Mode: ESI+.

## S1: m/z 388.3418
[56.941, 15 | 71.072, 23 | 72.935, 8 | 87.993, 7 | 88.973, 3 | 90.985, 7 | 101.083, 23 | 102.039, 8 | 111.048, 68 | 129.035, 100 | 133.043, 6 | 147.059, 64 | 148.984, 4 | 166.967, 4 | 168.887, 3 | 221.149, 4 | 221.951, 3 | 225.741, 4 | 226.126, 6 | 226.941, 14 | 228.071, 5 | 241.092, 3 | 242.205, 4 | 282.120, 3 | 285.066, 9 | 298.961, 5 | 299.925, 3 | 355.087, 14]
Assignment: Ion formula probably C22H46NO4+. This scan alone may not settle the call. Some main peaks are unassigned, so the spectrum may be mixed. It comes off at 2823 s.

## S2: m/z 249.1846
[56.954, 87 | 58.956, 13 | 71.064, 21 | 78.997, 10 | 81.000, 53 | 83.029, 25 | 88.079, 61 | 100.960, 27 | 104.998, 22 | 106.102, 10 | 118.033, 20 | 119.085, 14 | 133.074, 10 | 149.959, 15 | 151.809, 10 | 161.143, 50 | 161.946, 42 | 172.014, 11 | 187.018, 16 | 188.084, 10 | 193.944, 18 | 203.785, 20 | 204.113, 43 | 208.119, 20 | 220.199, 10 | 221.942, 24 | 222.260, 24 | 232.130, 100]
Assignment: No formula scored well. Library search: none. It comes off at 2823 s.

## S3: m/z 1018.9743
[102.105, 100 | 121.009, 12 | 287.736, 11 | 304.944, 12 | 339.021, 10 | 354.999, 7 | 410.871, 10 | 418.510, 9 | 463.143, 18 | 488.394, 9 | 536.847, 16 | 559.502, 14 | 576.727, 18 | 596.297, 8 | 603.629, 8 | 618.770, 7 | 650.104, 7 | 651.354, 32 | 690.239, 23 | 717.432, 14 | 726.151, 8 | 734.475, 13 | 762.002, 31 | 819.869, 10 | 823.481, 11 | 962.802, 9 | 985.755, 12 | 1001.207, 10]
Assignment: Ion formula probably C65H128NO6+. Some main peaks are unassigned, so the spectrum may be mixed. It comes off at 2816 s.

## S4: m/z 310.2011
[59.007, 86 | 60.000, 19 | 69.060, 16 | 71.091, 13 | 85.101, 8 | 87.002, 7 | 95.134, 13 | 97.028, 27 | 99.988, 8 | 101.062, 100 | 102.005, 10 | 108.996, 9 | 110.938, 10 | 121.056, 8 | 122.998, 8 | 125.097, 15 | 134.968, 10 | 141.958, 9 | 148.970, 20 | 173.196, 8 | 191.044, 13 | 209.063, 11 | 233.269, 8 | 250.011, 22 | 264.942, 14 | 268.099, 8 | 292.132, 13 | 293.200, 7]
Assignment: Ion formula probably C17H28NO4+. Some main peaks are unassigned, so the spectrum may be mixed. It comes off at 2816 s.

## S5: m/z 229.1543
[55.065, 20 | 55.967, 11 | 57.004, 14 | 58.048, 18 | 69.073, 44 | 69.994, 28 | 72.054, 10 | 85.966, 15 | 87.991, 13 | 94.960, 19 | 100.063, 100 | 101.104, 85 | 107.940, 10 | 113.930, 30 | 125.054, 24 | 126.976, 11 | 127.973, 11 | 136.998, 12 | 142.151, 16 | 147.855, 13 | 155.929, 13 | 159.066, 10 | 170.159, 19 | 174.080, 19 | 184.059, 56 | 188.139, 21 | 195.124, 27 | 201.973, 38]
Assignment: Ion formula probably C11H21N2O3+. This scan alone may not settle the call. Some main peaks are unassigned, so the spectrum may be mixed. It comes off at 2822 s.

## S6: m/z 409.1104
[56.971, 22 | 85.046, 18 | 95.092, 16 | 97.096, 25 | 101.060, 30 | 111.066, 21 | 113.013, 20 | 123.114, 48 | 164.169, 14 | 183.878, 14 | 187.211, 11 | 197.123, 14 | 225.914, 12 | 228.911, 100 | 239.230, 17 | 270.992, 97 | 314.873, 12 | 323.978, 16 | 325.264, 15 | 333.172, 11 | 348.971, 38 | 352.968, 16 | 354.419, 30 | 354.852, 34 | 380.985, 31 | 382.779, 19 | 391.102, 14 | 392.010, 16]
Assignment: No formula scored well. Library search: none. It comes off at 2822 s.

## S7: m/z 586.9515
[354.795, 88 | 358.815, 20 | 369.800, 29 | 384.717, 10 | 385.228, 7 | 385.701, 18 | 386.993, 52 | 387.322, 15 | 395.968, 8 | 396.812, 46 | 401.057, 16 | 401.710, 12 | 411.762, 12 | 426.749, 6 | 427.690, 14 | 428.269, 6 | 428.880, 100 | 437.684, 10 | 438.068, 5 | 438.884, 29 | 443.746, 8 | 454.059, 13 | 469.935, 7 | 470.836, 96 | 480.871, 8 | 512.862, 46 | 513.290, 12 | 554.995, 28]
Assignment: Likely inorganic or metal-containing ion. (p = 0.65). It comes off at 2819 s.

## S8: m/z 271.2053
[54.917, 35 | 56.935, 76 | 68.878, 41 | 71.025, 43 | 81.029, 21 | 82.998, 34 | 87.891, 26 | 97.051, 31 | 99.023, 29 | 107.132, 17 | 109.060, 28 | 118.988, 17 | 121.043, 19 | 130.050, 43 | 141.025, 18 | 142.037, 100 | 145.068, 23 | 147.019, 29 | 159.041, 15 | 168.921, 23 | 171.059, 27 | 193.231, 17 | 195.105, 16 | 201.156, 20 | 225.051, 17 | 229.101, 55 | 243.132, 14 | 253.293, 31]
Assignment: No formula scored well. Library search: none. It comes off at 2823 s.

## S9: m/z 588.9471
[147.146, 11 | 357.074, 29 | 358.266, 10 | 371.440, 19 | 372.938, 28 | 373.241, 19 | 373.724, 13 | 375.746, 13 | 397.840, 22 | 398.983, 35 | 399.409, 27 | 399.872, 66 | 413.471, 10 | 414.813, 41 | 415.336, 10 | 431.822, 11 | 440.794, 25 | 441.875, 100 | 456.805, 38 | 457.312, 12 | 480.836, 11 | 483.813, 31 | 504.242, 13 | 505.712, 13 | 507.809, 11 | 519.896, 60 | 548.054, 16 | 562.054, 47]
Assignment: Likely inorganic or metal-containing ion. (p = 0.65). It comes off at 2823 s.

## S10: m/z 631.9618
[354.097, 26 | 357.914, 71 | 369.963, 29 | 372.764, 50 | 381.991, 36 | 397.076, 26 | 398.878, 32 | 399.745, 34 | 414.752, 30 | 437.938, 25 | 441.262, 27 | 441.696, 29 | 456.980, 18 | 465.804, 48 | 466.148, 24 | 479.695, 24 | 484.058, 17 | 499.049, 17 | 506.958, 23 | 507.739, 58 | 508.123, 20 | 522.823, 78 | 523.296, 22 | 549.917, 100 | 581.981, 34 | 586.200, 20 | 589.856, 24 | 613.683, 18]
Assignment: Likely inorganic or metal-containing ion. (p = 0.65). It comes off at 2819 s.

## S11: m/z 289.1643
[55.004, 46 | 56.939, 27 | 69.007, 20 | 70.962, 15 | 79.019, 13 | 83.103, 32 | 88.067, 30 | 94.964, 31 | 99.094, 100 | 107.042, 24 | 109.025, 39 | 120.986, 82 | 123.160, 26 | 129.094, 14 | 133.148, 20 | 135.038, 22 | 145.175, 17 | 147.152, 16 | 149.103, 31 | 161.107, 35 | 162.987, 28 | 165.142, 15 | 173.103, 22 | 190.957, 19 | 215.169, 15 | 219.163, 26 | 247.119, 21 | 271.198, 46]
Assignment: No formula scored well. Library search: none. It comes off at 2822 s.

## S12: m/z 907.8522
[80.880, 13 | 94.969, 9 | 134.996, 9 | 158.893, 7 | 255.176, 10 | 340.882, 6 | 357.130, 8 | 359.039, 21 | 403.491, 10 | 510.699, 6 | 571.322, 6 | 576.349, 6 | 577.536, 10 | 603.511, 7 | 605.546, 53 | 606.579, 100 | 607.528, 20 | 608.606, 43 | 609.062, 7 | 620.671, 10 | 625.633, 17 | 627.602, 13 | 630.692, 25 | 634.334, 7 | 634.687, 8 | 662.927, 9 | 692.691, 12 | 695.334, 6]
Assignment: Ion formula probably C57H112NO6+. The selected precursor is its M+1 isotope peak. It comes off at 2816 s.

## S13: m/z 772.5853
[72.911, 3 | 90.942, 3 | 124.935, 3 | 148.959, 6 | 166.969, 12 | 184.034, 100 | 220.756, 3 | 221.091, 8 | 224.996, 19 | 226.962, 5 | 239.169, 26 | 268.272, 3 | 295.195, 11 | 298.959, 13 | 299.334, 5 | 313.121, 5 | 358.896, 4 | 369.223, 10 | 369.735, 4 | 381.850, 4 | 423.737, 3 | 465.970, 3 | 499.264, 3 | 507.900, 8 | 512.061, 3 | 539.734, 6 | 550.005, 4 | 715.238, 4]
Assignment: Ion formula probably C43H83NO8P+. This scan alone may not settle the call. It comes off at 2816 s.

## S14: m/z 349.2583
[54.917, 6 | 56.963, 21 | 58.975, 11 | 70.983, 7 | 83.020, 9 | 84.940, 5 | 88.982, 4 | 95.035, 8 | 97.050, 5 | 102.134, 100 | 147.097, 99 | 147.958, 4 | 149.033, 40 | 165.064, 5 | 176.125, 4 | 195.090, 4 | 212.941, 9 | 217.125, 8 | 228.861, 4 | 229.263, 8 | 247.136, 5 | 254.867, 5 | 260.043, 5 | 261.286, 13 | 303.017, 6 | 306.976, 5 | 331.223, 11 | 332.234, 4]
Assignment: No formula scored well. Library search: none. It comes off at 2822 s.

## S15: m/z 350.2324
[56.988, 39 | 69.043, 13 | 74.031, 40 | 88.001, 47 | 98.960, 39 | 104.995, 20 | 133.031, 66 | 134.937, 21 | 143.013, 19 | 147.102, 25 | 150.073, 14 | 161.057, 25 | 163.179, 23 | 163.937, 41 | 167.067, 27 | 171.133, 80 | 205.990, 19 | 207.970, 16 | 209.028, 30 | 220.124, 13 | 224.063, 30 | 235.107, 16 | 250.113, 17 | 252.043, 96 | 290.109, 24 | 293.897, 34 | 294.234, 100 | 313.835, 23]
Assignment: Ion formula probably C20H32NO4+. Some main peaks are unassigned, so the spectrum may be mixed. It comes off at 2819 s.

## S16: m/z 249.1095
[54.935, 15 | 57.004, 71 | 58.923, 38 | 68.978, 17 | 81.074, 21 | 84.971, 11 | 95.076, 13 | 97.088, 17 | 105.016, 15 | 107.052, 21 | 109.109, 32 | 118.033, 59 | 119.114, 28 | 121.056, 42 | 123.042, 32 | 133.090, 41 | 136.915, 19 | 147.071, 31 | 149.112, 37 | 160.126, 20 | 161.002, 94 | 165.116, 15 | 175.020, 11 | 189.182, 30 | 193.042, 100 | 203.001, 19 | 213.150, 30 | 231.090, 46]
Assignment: Ion formula probably C12H18NaO4+. Some main peaks are unassigned, so the spectrum may be mixed. It comes off at 2822 s.

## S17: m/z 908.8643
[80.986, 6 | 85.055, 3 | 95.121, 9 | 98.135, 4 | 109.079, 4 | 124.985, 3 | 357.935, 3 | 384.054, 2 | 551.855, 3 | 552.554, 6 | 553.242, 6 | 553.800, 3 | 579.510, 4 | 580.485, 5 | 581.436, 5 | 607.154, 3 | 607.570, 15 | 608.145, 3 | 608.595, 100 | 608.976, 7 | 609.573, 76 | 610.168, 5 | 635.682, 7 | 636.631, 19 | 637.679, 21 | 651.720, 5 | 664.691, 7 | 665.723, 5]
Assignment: Ion formula C57H114NO6+; adduct and structure open. It comes off at 2816 s.

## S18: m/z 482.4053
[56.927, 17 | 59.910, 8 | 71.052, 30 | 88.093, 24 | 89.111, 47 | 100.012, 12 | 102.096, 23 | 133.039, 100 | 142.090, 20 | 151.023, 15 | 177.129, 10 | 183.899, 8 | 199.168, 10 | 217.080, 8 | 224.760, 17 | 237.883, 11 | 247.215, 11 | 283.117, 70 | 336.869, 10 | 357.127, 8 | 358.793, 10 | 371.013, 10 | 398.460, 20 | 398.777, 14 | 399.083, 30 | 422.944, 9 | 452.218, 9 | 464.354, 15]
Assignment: No formula scored well. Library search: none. It comes off at 2819 s.

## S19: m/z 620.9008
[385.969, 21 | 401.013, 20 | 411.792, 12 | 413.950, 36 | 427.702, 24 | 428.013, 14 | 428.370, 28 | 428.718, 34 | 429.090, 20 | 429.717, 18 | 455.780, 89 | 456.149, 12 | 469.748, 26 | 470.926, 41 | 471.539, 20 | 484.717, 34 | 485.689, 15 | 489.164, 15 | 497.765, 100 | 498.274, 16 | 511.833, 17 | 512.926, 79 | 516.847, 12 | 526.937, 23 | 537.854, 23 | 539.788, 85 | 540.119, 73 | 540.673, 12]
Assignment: Likely inorganic or metal-containing ion. (p = 0.65). It comes off at 2822 s.

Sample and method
Source: Homo sapiens
Acquired on: Orbitrap Eclipse
Method: MS/MS in quadrupole linear ion trap
Material: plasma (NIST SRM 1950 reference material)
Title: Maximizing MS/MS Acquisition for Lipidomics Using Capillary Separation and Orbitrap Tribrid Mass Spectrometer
Tags: lipidomics, nanoLC, tribrid instrument
